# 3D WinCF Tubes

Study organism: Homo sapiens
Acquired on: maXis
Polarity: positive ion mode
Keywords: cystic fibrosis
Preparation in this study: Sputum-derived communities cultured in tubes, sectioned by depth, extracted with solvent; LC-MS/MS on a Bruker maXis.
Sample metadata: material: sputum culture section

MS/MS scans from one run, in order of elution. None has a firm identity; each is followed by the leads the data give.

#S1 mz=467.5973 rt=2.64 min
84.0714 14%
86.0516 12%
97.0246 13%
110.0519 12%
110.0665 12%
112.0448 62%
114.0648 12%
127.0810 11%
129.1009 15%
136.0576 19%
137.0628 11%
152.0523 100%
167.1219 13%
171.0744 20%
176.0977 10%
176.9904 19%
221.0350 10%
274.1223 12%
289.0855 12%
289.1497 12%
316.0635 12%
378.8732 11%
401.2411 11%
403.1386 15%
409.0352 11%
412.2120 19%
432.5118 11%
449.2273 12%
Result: Small ions: 114.0648 C4H8N3O+.

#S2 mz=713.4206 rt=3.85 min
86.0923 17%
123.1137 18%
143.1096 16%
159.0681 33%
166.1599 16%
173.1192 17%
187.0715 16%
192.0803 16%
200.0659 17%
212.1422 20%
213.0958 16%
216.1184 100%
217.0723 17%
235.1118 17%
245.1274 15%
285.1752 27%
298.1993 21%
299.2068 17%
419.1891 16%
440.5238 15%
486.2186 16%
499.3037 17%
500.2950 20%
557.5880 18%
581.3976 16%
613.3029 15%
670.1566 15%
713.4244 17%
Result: Small ions: 166.1599 C11H20N+.

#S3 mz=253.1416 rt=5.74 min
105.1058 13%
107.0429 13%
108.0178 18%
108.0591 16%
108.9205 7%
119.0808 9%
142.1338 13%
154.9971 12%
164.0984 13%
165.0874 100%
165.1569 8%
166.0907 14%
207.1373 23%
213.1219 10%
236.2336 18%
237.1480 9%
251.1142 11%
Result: Tentative composition C14H21O4+. This spectrum alone may not be enough to confirm it. Much of the strong signal is not assigned to this ion.

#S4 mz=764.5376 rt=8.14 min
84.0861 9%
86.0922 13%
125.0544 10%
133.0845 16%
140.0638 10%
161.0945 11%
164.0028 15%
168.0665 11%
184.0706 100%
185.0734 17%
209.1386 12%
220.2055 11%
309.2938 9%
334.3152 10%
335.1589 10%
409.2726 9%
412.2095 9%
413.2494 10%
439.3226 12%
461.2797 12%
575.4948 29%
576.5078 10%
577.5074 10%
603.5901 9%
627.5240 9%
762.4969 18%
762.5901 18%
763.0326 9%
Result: Tentative composition C40H79NO10P+. A better scan would help confirm this.

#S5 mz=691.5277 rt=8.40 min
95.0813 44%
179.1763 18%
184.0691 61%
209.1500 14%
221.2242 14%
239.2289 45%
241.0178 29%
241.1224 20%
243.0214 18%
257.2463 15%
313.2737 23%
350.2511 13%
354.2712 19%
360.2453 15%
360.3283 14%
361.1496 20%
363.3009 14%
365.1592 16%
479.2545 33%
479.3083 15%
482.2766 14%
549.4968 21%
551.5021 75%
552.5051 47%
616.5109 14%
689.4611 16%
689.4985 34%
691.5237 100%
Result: Tentative composition C38H76O8P+.

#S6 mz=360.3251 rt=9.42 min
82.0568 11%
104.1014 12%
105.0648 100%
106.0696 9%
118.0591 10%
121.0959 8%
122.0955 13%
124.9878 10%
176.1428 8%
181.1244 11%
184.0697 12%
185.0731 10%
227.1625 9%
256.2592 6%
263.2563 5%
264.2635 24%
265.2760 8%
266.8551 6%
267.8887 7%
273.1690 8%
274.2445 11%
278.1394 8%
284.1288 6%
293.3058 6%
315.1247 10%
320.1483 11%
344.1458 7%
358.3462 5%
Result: Ion formula C24H42NO+; adduct and structure open. Much of the strong signal is not assigned to this ion.

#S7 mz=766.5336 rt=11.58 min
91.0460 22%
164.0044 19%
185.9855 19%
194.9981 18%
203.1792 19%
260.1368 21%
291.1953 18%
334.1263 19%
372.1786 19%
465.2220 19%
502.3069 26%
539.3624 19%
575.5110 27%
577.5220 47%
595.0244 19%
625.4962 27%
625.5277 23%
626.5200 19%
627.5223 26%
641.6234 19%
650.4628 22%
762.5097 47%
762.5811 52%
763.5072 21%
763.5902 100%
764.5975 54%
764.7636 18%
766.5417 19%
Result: Tentative composition C41H78NNaO8P+. Another ion of the same compound would help confirm this.

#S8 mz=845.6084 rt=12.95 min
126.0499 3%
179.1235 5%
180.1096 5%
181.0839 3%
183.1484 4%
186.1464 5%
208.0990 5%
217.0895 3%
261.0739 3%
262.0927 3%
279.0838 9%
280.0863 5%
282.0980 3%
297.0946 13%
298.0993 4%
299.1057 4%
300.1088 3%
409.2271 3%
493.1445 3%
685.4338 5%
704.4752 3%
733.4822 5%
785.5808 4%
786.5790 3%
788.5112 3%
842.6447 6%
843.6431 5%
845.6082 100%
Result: Neutral losses: C2H4O2 to 785.5808.
